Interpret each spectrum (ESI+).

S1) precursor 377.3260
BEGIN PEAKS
89.0597/100;
133.0862/41;
57.0704/40 C4H9+;
71.0858/37 C5H11+;
195.1232/32 C8H19O5+;
85.1013/26 C6H13+;
151.0966/7 C6H15O4+;
177.1123/6;
107.0704/5 C4H11O3+;
90.0631/5;
377.3254/3 C21H45O5+ (precursor);
69.0702/3;
134.0894/2;
196.1265/2;
99.1169/2
END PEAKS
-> Tentatively 2-[2-[2-(2-tridecoxyethoxy)ethoxy]ethoxy]ethanol, CCCCCCCCCCCCCOCCOCCOCCOCCO or a related isomer (C21H44O5, [M+H]+). Class: Organooxygen compounds. (p = 0.58). Elutes at 373 s.
Possible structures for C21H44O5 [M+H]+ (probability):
  0.58 2-[2-[2-(2-tridecoxyethoxy)ethoxy]ethoxy]ethanol, CCCCCCCCCCCCCOCCOCCOCCOCCO
  0.42 none of these

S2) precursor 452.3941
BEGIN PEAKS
89.0598/100;
133.0862/75;
71.0858/73 C5H11+;
57.0704/59 C4H9+;
85.1013/51 C6H13+;
103.0391/43 C4H7O3+;
239.1489/37 C10H23O6+;
435.3680/24 C24H51O6+ loss of NH3;
253.1281/19;
103.0755/14 C5H11O2+;
87.0441/13 C4H7O2+;
207.1230/13 C9H19O5+;
121.0861/10 C5H13O3+;
131.0706/9 C6H11O3+;
177.1125/8;
235.1178/8;
436.3711/7;
59.0496/6 C3H7O+;
385.1788/6;
83.0856/6 C6H11+;
151.0965/5 C6H15O4+;
147.0654/5 C6H11O4+;
134.0896/5;
69.0702/5 C5H9+;
240.1523/4;
99.1169/4 C7H15+;
195.1232/4 C8H19O5+;
90.0631/4;
86.1047/3;
58.0737/3;
72.0892/3;
254.1317/3;
127.1484/2;
97.1013/2;
107.0703/2
END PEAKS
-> Tentatively CCCCCCCCCCCCCCOCCOCCOCCOCCOCCO or a related isomer (C24H50O6, [M+NH4]+). Class: Organooxygen compounds. (p = 0.57). Elutes at 374 s.
Possible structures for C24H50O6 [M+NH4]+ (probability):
  0.57 CCCCCCCCCCCCCCOCCOCCOCCOCCOCCO
  0.43 none of these

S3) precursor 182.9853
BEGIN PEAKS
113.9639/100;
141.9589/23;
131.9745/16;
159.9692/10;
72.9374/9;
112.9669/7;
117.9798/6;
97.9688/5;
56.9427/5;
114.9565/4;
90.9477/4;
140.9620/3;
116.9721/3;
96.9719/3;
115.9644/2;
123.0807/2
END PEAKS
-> Likely inorganic or metal-containing ion. (p = 0.80). Elutes at 374 s.

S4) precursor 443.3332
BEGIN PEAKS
443.3341/100 C23H48NaO6+ (precursor);
165.0911/24 C10H13O2+;
90.9767/13;
95.0855/4 C7H11+;
158.9640/4;
69.0702/4 C5H9+;
377.2673/3;
83.0857/3 C6H11+;
109.1012/3 C8H13+;
99.0440/2 C5H7O2+;
123.1171/2 C9H15+;
57.0702/2 C4H9+;
81.0335/2 C5H5O+;
389.1699/2;
168.8990/2;
209.0802/2;
91.8880/2;
93.0699/2 C7H9+;
81.0699/2 C6H9+;
121.1015/2 C9H13+;
151.0746/2 C9H11O2+;
68.0606/1
END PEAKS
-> Tentative composition C23H48NaO6+. This ion alone may not settle the call. (p = 0.59). Elutes at 374 s.

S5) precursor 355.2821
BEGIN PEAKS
355.2821/100 C19H40NaO4+ (precursor);
321.2791/10;
81.0701/9 C6H9+;
95.0856/9 C7H11+;
121.1015/7 C9H13+;
90.9766/5;
67.0546/5 C5H7+;
109.1014/5 C8H13+;
113.0597/5 C6H9O2+;
82.9450/4;
87.0441/4 C4H7O2+;
69.0702/3 C5H9+;
135.1171/3 C10H15+;
107.0857/3 C8H11+;
93.0700/3 C7H9+;
119.0857/3 C9H11+;
133.1015/3 C10H13+;
322.2826/3;
123.1171/3 C9H15+;
97.1013/2 C7H13+;
220.9348/2;
83.0857/2 C6H11+;
187.1485/2;
79.0544/2 C6H7+;
55.0547/2 C4H7+;
161.1325/2 C12H17+;
303.2683/2;
105.0700/2 C8H9+;
151.1485/1 C11H19+;
247.2416/1 C18H31+;
95.0491/1 C6H7O+;
149.1331/1 C11H17+;
91.0542/1 C7H7+;
137.1328/1 C10H17+;
81.0337/1 C5H5O+;
69.0338/1 C4H5O+
END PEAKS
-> Likely formula C19H40O4 ([M+Na]+, ion C19H40NaO4+). This ion alone may not settle the call. (p = 0.74). Elutes at 376 s.

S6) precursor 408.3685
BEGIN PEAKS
89.0597/100;
71.0858/89 C5H11+;
57.0704/75 C4H9+;
195.1232/74 C8H19O5+;
85.1013/60 C6H13+;
133.0862/55;
163.0965/41 C7H15O4+;
391.3418/40 C22H47O5+ loss of NH3;
87.0441/32 C4H7O2+;
103.0391/22 C4H7O3+;
209.1023/21;
191.0919/13;
59.0496/12 C3H7O+;
392.3454/12;
177.1126/10;
151.0966/9 C6H15O4+;
196.1264/8;
107.0704/7 C4H11O3+;
77.0600/7 C3H9O2+;
103.0755/6 C5H11O2+;
72.0892/6;
86.1047/5;
210.1060/5;
69.0702/4 C5H9+;
90.0631/4;
134.0893/3;
83.0857/3;
99.1168/3;
58.0738/3;
164.0999/3;
97.1010/3;
127.1486/2;
90.9763/2;
88.0474/2;
147.1018/2
END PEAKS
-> Tentatively 2-[2-[2-(2-tetradecoxyethoxy)ethoxy]ethoxy]ethanol, CCCCCCCCCCCCCCOCCOCCOCCOCCO or a related isomer (C22H46O5, [M+NH4]+). Class: Organooxygen compounds. (p = 0.52). Elutes at 376 s.
Possible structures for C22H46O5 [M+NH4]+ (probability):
  0.20 2-[2-[2-(2-tetradecoxyethoxy)ethoxy]ethoxy]ethanol, CCCCCCCCCCCCCCOCCOCCOCCOCCO
  0.80 none of these

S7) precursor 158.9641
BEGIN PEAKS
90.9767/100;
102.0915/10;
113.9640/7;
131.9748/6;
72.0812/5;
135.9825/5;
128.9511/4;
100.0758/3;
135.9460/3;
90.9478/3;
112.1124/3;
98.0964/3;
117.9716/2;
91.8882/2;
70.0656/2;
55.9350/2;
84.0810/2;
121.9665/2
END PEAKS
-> Likely inorganic or metal-containing ion. This scan alone may not settle the call. (p = 0.78). Elutes at 376 s.

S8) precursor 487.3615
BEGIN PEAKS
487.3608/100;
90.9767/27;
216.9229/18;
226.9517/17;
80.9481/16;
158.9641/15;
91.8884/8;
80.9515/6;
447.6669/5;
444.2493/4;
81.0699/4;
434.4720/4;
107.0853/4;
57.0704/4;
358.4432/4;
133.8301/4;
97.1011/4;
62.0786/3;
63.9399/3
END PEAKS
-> Tentative composition C25H52NaO7+. This ion alone may not settle the call. Elutes at 377 s.

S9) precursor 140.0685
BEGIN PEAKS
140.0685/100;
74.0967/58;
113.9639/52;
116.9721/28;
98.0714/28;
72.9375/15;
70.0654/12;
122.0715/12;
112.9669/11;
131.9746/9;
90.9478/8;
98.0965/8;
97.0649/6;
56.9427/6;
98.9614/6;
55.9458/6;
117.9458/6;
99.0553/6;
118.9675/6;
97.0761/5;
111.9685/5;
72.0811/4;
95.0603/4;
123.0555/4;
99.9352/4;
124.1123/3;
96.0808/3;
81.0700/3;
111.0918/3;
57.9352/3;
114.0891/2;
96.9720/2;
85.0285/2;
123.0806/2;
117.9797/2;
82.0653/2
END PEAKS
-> Small ions: 99.0553 C4H7N2O+, 98.0714 C4H8N3+, 95.0603 C5H7N2+, 72.0811 C4H10N+, 70.0654 C4H8N+. Elutes at 377 s.

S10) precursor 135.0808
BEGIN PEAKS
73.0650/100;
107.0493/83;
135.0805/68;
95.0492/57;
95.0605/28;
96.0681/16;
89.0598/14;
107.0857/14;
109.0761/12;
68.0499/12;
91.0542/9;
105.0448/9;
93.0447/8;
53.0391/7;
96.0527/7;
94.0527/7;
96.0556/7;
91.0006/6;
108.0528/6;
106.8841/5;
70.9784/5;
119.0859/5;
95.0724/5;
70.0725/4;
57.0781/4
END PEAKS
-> Tentative composition C9H11O+. Elutes at 379 s.

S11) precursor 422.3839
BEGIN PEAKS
180.9899/100;
89.0597/51;
195.1232/37 C8H19O5+;
133.0863/32;
57.0704/24 C4H9+;
90.9768/18;
99.0442/17 C5H7O2+;
87.0443/17 C4H7O2+;
71.0859/15 C5H11+;
82.9452/14;
209.1026/14;
85.1014/13 C6H13+;
239.1493/13;
158.9643/12;
162.9793/12;
218.9201/11;
103.0391/11 C4H7O3+;
163.0966/10 C7H15O4+;
226.9524/9;
205.1073/9;
152.9950/7;
177.1125/7;
151.0968/6 C6H15O4+;
377.3279/6;
59.0497/6 C3H7O+;
237.0532/6;
69.0702/5 C5H9+;
276.7084/5;
103.0755/5 C5H11O2+;
378.3295/5;
83.0857/5 C6H11+;
356.1156/5;
334.9223/5;
147.8626/5;
279.7947/4;
62.9646/3
END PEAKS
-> Ion formula C23H52NO5+; adduct and structure open. Class: Organooxygen compounds. (p = 0.94). Elutes at 380 s.

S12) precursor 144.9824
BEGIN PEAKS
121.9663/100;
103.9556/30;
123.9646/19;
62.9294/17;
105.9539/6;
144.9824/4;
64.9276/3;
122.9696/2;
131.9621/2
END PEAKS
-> Likely inorganic or metal-containing ion. (p = 0.80). Elutes at 381 s.

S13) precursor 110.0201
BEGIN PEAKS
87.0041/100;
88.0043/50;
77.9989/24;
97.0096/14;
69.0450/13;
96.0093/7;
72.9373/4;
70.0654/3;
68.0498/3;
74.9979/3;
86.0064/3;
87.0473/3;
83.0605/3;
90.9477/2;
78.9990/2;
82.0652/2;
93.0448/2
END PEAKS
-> Likely magnesium adduct ion: MgC2H4N3O+. This scan alone may not settle the call. (p = 0.89). Elutes at 382 s.

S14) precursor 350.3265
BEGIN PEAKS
151.0966/100 C6H15O4+;
89.0597/62;
133.0862/14;
57.0703/9 C4H9+;
71.0858/8 C5H11+;
85.1013/7 C6H13+;
152.0999/6;
333.2997/5 C19H41O4+ loss of NH3;
107.0703/4;
90.0630/3
END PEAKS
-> Tentatively 2-[2-(2-tridecoxyethoxy)ethoxy]ethanol, CCCCCCCCCCCCCOCCOCCOCCO or a related isomer (C19H40O4, [M+NH4]+). Class: Organooxygen compounds. (p = 0.59). Elutes at 382 s.
Possible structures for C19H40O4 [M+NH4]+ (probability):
  0.59 2-[2-(2-tridecoxyethoxy)ethoxy]ethanol, CCCCCCCCCCCCCOCCOCCOCCO
  0.07 2-[2-[2-(11-methyldodecoxy)ethoxy]ethoxy]ethanol, CC(C)CCCCCCCCCCOCCOCCOCCO
  0.34 none of these

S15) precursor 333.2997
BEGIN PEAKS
89.0598/100;
151.0967/46 C6H15O4+;
95.0492/39 C6H7O+;
71.0858/37 C5H11+;
57.0704/33 C4H9+;
81.0336/30 C5H5O+;
85.1013/25 C6H13+;
133.0863/22;
149.0601/19;
150.0634/16;
275.2371/16;
107.0493/12;
95.0855/8 C7H11+;
83.0856/8 C6H11+;
67.0546/7 C5H7+;
109.1013/6 C8H13+;
128.9538/6;
59.0496/5 C3H7O+;
97.0649/5 C6H9O+;
90.0630/5;
107.0705/5 C4H11O3+;
57.0717/5;
69.0702/5 C5H9+;
81.0700/5 C6H9+;
101.0597/5 C5H9O2+;
97.1012/4 C7H13+;
91.0542/4 C7H7+;
79.0545/4 C6H7+;
121.1011/4;
93.0698/4;
91.8885/4;
123.0804/3;
105.0343/3;
99.0439/3;
98.9844/3;
309.1608/3
END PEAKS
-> Tentatively 2-[2-(2-tridecoxyethoxy)ethoxy]ethanol, CCCCCCCCCCCCCOCCOCCOCCO or a related isomer (C19H40O4, [M+H]+). Class: Organooxygen compounds. (p = 0.60). Elutes at 386 s.
Possible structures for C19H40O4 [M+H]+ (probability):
  0.60 2-[2-(2-tridecoxyethoxy)ethoxy]ethanol, CCCCCCCCCCCCCOCCOCCOCCO
  0.40 none of these

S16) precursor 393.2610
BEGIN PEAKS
393.2612/100 C21H38NaO5+ (precursor);
195.1232/62 C8H19O5+;
89.0598/46;
133.0862/21;
57.0704/12 C4H9+;
377.3271/12;
149.0235/9;
71.0858/8 C5H11+;
85.1013/8 C6H13+;
177.1124/6;
151.0967/5 C6H15O4+;
107.0704/4 C4H11O3+;
91.8887/4;
333.2397/3 C19H34NaO3+ loss of C2H4O2;
150.0267/3;
135.1169/3 C10H15+;
196.1271/2;
145.1016/2;
250.2006/2;
120.9872/2;
300.1607/2;
87.0442/2;
90.9769/2;
81.0701/2;
206.0092/2;
101.9776/2;
80.9914/1;
151.1456/1;
127.0224/1;
65.8956/1
END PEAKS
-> Likely formula C21H38O5 ([M+Na]+, ion C21H38NaO5+). (p = 0.73). Elutes at 389 s.

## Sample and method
Species: Homo sapiens
Mass spectrometer: Q Exactive
Study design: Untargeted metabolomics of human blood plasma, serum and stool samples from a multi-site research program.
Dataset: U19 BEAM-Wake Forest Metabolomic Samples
